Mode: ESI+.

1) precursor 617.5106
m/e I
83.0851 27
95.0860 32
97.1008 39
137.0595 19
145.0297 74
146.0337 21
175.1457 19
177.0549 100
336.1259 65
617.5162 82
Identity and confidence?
Best ion formula, uncertain: C39H69O5+. It comes off at 1611 s.

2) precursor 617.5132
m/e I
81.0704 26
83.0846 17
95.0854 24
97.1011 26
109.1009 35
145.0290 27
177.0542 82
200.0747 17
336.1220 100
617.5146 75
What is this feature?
The ion is C39H69O5+. This scan alone may not settle the call. Estimated probability 0.93. It comes off at 1612 s.
Fragment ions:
- m/z 81.0704 C6H9+
- m/z 83.0846 C6H11+
- m/z 95.0854 C7H11+
- m/z 97.1011 C7H13+
- m/z 109.1009 C8H13+
- m/z 145.0290 C9H5O2+
- m/z 177.0542 C10H9O3+
- m/z 617.5146 C39H69O5+ precursor

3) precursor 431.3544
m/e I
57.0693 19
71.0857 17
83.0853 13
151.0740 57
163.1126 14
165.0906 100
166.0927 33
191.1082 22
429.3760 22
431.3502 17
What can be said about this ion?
Small ions: 83.0853 C6H11+, 71.0857 C5H11+, 57.0693 C4H9+. It comes off at 1612 s.

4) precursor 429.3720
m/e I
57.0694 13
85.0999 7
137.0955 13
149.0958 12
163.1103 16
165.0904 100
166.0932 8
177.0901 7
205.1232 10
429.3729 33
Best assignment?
Best ion formula, uncertain: C29H49O2+. Estimated probability 0.60. It comes off at 1613 s.
Fragment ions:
- m/z 57.0694 C4H9+
- m/z 137.0955 C9H13O+
- m/z 149.0958 C10H13O+
- m/z 165.0904 C10H13O2+
- m/z 177.0901 C11H13O2+
- m/z 429.3729 C29H49O2+ precursor

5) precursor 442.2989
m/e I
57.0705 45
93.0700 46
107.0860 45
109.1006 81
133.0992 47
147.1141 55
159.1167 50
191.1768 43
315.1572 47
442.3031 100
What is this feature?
Small ions: 159.1167 C12H15+, 109.1006 C8H13+, 93.0700 C7H9+. It comes off at 1613 s.

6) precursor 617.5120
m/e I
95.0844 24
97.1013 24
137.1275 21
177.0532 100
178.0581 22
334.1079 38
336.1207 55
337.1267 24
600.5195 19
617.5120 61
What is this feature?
Best ion formula, uncertain: C39H69O5+. Much of the strong signal is not assigned to this ion. It comes off at 1613 s.

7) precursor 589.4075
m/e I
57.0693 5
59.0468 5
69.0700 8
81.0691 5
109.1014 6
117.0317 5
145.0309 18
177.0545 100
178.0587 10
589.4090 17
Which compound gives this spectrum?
Best ion formula, uncertain: C35H57O7+. This scan alone may not settle the call. Estimated probability 0.80. It comes off at 1614 s.
Fragment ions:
- m/z 57.0693 C4H9+
- m/z 69.0700 C5H9+
- m/z 81.0691 C6H9+
- m/z 109.1014 C8H13+
- m/z 177.0545 C10H9O3+
- m/z 589.4090 C35H57O7+ precursor

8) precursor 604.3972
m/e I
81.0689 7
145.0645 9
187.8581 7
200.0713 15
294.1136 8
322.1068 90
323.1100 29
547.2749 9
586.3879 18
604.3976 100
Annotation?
Neutral losses: H2O to 586.3879. It comes off at 1614 s.

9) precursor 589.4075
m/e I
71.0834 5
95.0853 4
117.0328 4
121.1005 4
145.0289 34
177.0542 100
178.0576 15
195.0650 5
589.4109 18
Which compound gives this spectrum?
Best ion formula, uncertain: C35H57O7+. This scan alone may not settle the call. Estimated probability 0.80. It comes off at 1614 s.
Fragment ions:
- m/z 95.0853 C7H11+
- m/z 117.0328 C8H5O+
- m/z 121.1005 C9H13+
- m/z 145.0289 C9H5O2+
- m/z 177.0542 C10H9O3+
- m/z 195.0650 C10H11O4+
- m/z 589.4109 C35H57O7+ precursor

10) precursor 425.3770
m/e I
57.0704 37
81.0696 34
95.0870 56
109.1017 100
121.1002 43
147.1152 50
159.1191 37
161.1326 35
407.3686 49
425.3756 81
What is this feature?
The ion is C30H49O+. It comes off at 1615 s.

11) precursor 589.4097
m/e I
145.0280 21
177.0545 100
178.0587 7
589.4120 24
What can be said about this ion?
Best ion formula, uncertain: C35H57O7+. Estimated probability 0.80. It comes off at 1616 s.
Fragment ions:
- m/z 145.0280 C9H5O2+
- m/z 177.0545 C10H9O3+
- m/z 589.4120 C35H57O7+ precursor

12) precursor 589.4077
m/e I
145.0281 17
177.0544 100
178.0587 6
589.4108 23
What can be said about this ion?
Best ion formula, uncertain: C35H57O7+. Estimated probability 0.80. It comes off at 1616 s.
Fragment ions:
- m/z 145.0281 C9H5O2+
- m/z 177.0544 C10H9O3+
- m/z 589.4108 C35H57O7+ precursor

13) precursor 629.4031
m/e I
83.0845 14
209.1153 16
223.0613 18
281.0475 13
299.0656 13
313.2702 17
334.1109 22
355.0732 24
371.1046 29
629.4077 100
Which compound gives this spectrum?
Not annotated. It comes off at 1616 s.

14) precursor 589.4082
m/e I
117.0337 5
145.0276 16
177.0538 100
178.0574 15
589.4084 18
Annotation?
Best ion formula, uncertain: C35H57O7+. Estimated probability 0.80. It comes off at 1616 s.
Fragment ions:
- m/z 117.0337 C8H5O+
- m/z 145.0276 C9H5O2+
- m/z 177.0538 C10H9O3+
- m/z 589.4084 C35H57O7+ precursor

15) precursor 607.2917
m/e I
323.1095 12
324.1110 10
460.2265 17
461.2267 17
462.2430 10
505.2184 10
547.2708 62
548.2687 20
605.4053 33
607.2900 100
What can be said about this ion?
Best ion formula, uncertain: C36H39N4O5+. This scan alone may not settle the call. It comes off at 1617 s.

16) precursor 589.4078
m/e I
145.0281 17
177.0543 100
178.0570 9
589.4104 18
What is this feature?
Best ion formula, uncertain: C35H57O7+. Estimated probability 0.80. It comes off at 1618 s.
Fragment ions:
- m/z 145.0281 C9H5O2+
- m/z 177.0543 C10H9O3+
- m/z 589.4104 C35H57O7+ precursor

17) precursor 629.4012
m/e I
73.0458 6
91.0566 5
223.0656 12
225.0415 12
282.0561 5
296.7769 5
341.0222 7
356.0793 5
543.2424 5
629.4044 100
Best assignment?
Unassigned. It comes off at 1618 s.

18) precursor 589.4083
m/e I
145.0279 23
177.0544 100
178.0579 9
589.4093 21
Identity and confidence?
Best ion formula, uncertain: C35H57O7+. Estimated probability 0.80. It comes off at 1619 s.
Fragment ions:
- m/z 145.0279 C9H5O2+
- m/z 177.0544 C10H9O3+
- m/z 589.4093 C35H57O7+ precursor

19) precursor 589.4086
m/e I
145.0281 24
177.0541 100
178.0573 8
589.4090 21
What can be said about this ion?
Best ion formula, uncertain: C35H57O7+. Estimated probability 0.80. It comes off at 1619 s.
Fragment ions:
- m/z 145.0281 C9H5O2+
- m/z 177.0541 C10H9O3+
- m/z 589.4090 C35H57O7+ precursor

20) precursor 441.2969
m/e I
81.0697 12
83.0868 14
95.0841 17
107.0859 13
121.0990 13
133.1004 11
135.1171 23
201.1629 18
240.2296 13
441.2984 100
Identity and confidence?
Best ion formula, uncertain: C26H42NaO4+. This scan alone may not settle the call. It comes off at 1619 s.

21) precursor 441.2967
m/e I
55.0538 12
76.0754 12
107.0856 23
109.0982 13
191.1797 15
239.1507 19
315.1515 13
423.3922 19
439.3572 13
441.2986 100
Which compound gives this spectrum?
Best ion formula, uncertain: C26H42NaO4+. This scan alone may not settle the call. It comes off at 1620 s.

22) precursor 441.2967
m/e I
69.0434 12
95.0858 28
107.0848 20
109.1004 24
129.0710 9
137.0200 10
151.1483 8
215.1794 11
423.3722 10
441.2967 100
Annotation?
Best ion formula, uncertain: C26H42NaO4+. This scan alone may not settle the call. It comes off at 1620 s.

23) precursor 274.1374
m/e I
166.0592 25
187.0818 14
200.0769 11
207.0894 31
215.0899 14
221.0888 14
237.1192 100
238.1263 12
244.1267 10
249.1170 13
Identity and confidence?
No annotation. It comes off at 1628 s.

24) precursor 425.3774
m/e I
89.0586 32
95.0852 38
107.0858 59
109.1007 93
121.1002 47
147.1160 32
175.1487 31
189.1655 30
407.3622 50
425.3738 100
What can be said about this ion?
Small ions: 147.1160 C11H15+, 109.1007 C8H13+, 107.0858 C8H11+, 95.0852 C7H11+. It comes off at 1628 s.

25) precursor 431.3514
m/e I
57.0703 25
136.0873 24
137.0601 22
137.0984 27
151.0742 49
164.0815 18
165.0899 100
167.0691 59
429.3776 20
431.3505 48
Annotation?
Best ion formula, uncertain: C28H47O3+. This scan alone may not settle the call. Estimated probability 0.89. It comes off at 1630 s.
Fragment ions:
- m/z 57.0703 C4H9+
- m/z 136.0873 C9H12O+•
- m/z 137.0601 C8H9O2+
- m/z 151.0742 C9H11O2+
- m/z 165.0899 C10H13O2+
- m/z 167.0691 C9H11O3+
- m/z 431.3505 C28H47O3+ precursor

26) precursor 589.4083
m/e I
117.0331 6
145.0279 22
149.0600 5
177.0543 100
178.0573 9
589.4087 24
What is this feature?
Best ion formula, uncertain: C35H57O7+. Estimated probability 0.80. It comes off at 1631 s.
Fragment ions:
- m/z 117.0331 C8H5O+
- m/z 145.0279 C9H5O2+
- m/z 149.0600 C9H9O2+
- m/z 177.0543 C10H9O3+
- m/z 589.4087 C35H57O7+ precursor

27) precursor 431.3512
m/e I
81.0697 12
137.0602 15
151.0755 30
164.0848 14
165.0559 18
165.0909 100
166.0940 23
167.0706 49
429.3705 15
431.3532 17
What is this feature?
Best ion formula, uncertain: C28H47O3+. Estimated probability 0.59. It comes off at 1632 s.
Fragment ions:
- m/z 81.0697 C6H9+
- m/z 137.0602 C8H9O2+
- m/z 151.0755 C9H11O2+
- m/z 165.0909 C10H13O2+
- m/z 167.0706 C9H11O3+
- m/z 431.3532 C28H47O3+ precursor

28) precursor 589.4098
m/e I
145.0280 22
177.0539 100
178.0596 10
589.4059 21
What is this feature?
Best ion formula, uncertain: C35H57O7+. Estimated probability 0.80. It comes off at 1632 s.
Fragment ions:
- m/z 145.0280 C9H5O2+
- m/z 177.0539 C10H9O3+
- m/z 589.4059 C35H57O7+ precursor

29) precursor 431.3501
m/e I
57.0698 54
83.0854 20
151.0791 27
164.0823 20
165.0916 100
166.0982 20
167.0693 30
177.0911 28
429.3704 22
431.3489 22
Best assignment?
Best ion formula, uncertain: C28H47O3+. Estimated probability 0.61. It comes off at 1633 s.
Fragment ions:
- m/z 57.0698 C4H9+
- m/z 83.0854 C6H11+
- m/z 164.0823 C10H12O2+•
- m/z 165.0916 C10H13O2+
- m/z 166.0982 C10H14O2+•
- m/z 167.0693 C9H11O3+
- m/z 177.0911 C11H13O2+
- m/z 431.3489 C28H47O3+ precursor

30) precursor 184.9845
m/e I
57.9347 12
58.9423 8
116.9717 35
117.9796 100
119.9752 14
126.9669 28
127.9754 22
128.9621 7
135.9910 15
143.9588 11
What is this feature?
Likely inorganic or metal-containing ion. Estimated probability 0.80. It comes off at 1636 s.

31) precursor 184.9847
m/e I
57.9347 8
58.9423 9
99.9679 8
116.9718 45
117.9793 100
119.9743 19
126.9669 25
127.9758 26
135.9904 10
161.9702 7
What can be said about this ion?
Likely inorganic or metal-containing ion. Estimated probability 0.80. It comes off at 1637 s.

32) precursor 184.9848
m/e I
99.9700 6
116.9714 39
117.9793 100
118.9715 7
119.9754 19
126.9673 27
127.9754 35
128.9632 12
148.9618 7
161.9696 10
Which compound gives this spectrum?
Likely inorganic or metal-containing ion. Estimated probability 0.80. It comes off at 1637 s.

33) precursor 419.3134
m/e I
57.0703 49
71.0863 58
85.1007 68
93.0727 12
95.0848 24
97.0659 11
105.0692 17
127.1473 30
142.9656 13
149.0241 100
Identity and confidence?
Likely formula C26H42O4 ([M+H]+, ion C26H43O4+). Likely class: Benzene and substituted derivatives. Estimated probability 0.86. It comes off at 1638 s.
Candidates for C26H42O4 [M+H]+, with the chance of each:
- Maxacalcitol, C=C1C(=CC=C2CCCC3(C)C2CCC3C(C)OCCC(C)(C)O)CC(O)CC1O, p=0.26
- Diisononyl phthalate, CC(C)CCCCCCOC(=O)c1ccccc1C(=O)OCCCCCCC(C)C, p=0.08
- bis(4,5-dimethylheptyl) benzene-1,2-dicarboxylate, CCC(C)C(C)CCCOC(=O)c1ccccc1C(=O)OCCCC(C)C(C)CC, p=0.06
- bis(4,6-dimethylheptyl) benzene-1,2-dicarboxylate, CC(C)CC(C)CCCOC(=O)c1ccccc1C(=O)OCCCC(C)CC(C)C, p=0.05
- bis(4,5,5-trimethylhexyl) benzene-1,2-dicarboxylate, CC(CCCOC(=O)c1ccccc1C(=O)OCCCC(C)C(C)(C)C)C(C)(C)C, p=0.05
- none of these, p=0.50
Fragment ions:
- m/z 57.0703 C4H9+
- m/z 71.0863 C5H11+
- m/z 85.1007 C6H13+
- m/z 95.0848 C7H11+
- m/z 105.0692 C8H9+
- m/z 127.1473 C9H19+

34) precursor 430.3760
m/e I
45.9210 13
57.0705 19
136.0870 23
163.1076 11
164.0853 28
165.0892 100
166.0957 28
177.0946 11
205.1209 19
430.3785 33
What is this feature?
Small ions: 163.1076 C6H15N2O3+, 136.0870 C7H10N3+. It comes off at 1638 s.

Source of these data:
Source: Nepenthes x ventrata
MS platform: Bruker Daltonics maXis series
Study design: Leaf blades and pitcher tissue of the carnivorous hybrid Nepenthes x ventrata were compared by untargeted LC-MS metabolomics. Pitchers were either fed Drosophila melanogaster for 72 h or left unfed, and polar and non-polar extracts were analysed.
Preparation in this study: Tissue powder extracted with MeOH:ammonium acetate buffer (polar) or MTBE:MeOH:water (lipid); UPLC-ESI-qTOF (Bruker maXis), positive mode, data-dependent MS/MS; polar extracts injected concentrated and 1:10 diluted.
Time: 72 h
Material: leaf blade
Method: concentrated injection, positive mode
Treatment: fed Drosophila melanogaster
Extract: polar (methanol buffer)
Title: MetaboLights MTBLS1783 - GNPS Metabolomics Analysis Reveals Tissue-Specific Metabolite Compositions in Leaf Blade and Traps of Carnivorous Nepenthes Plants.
Keywords: GNPS Metabolomics MetaboLights
